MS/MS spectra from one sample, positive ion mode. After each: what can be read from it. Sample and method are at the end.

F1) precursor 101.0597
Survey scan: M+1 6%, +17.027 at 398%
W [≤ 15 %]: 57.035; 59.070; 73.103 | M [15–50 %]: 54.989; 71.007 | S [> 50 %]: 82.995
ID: Tentative composition C5H9O2+. Some main peaks are unassigned, so the spectrum may be mixed. Retention time: 7.1 min. CE 35.

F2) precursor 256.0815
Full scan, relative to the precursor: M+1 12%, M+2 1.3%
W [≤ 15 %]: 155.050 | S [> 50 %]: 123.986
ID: The ion is C11H14NO6+. This scan alone may not settle the call. Some main peaks are unassigned, so the spectrum may be mixed. Retention time: 7.1 min. CE 35.

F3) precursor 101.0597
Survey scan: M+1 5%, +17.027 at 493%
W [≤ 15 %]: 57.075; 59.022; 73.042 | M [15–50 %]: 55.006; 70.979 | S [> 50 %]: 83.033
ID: Tentative composition C5H9O2+. Another ion of the same compound would help confirm this. Some main peaks are unassigned, so the spectrum may be mixed. Retention time: 7.0 min. CE 35.

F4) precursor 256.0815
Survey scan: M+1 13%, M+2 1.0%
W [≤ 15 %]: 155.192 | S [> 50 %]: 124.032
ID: The ion is C11H14NO6+. This scan alone may not settle the call. Retention time: 7.0 min. CE 35.

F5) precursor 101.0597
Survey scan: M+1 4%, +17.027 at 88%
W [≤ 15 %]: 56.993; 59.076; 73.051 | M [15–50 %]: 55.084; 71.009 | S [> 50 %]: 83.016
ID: Tentative composition C5H9O2+. Another ion of the same compound would help confirm this. Some main peaks are unassigned, so the spectrum may be mixed. Retention time: 7.6 min. CE 35.

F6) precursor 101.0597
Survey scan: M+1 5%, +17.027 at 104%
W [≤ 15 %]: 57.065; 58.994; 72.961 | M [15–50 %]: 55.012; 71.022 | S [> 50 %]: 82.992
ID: Tentative composition C5H9O2+. Another ion of the same compound would help confirm this. Some main peaks are unassigned, so the spectrum may be mixed. Retention time: 7.7 min. CE 35.

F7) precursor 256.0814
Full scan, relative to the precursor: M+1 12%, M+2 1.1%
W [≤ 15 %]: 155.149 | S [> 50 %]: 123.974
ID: The ion is C11H14NO6+. This scan alone may not settle the call. Some main peaks are unassigned, so the spectrum may be mixed. Retention time: 7.1 min. CE 35.

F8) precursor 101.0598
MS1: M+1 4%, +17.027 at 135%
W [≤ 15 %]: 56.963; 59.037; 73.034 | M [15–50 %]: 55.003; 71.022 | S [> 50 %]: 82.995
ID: Tentative composition C5H9O2+. Some main peaks are unassigned, so the spectrum may be mixed. Retention time: 7.5 min. CE 35.

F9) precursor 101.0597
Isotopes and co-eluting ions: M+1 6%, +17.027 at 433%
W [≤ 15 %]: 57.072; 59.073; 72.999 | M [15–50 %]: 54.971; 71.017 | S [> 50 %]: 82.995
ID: Tentative composition C5H9O2+. Another ion of the same compound would help confirm this. Some main peaks are unassigned, so the spectrum may be mixed. Retention time: 7.0 min. CE 35.

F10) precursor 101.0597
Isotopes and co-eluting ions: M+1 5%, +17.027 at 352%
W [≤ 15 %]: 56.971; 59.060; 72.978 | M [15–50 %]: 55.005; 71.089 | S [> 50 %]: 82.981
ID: Tentative composition C5H9O2+. Another ion of the same compound would help confirm this. Some main peaks are unassigned, so the spectrum may be mixed. Retention time: 7.0 min. CE 35.

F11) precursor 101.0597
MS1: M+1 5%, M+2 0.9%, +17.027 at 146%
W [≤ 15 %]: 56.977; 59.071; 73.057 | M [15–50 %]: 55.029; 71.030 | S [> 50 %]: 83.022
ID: Tentative composition C5H9O2+. Another ion of the same compound would help confirm this. Some main peaks are unassigned, so the spectrum may be mixed. Retention time: 7.5 min. CE 35.

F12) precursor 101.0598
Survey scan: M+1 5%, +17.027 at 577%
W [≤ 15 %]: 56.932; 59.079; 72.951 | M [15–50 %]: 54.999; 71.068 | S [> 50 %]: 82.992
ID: Tentative composition C5H9O2+. Some main peaks are unassigned, so the spectrum may be mixed. Retention time: 6.9 min. CE 35.

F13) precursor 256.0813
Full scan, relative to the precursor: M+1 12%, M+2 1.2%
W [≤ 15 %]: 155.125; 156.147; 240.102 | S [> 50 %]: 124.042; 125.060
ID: Tentative composition C11H14NO6+. Retention time: 6.9 min. CE 35.
Assigned peaks: 125.060 C7H9O2+

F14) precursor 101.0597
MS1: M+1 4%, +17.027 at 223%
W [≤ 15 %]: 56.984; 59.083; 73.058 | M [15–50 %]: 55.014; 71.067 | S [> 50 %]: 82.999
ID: Tentative composition C5H9O2+. Another ion of the same compound would help confirm this. Some main peaks are unassigned, so the spectrum may be mixed. Retention time: 7.4 min. CE 35.

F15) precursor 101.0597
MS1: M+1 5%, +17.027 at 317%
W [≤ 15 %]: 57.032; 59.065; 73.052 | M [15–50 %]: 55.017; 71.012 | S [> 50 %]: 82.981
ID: Tentative composition C5H9O2+. Another ion of the same compound would help confirm this. Some main peaks are unassigned, so the spectrum may be mixed. Retention time: 7.1 min. CE 35.

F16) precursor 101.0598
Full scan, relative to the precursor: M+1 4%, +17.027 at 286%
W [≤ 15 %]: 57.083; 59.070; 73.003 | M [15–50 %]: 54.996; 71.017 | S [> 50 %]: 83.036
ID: Tentative composition C5H9O2+. Another ion of the same compound would help confirm this. Some main peaks are unassigned, so the spectrum may be mixed. Retention time: 7.2 min. CE 35.

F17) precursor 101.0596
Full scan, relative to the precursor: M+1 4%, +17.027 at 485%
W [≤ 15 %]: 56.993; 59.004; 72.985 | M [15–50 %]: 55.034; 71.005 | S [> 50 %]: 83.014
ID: Tentative composition C5H9O2+. Another ion of the same compound would help confirm this. Some main peaks are unassigned, so the spectrum may be mixed. Retention time: 6.9 min. CE 35.

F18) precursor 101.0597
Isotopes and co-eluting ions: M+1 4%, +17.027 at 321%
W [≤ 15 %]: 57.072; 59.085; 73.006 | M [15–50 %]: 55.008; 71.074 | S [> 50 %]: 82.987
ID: Tentative composition C5H9O2+. Some main peaks are unassigned, so the spectrum may be mixed. Retention time: 7.0 min. CE 35.

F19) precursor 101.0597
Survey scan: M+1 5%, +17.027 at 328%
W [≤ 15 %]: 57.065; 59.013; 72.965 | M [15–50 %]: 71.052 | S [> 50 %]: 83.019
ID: Tentative composition C5H9O2+. Some main peaks are unassigned, so the spectrum may be mixed. Retention time: 7.1 min. CE 35.

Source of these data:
Listed for the study as a whole: Physcomitrium patens, blank sample
Instrument: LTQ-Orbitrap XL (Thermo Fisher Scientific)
This injection: organism: Physcomitrium patens; tissue: gametophore; strain: Gransden
Project: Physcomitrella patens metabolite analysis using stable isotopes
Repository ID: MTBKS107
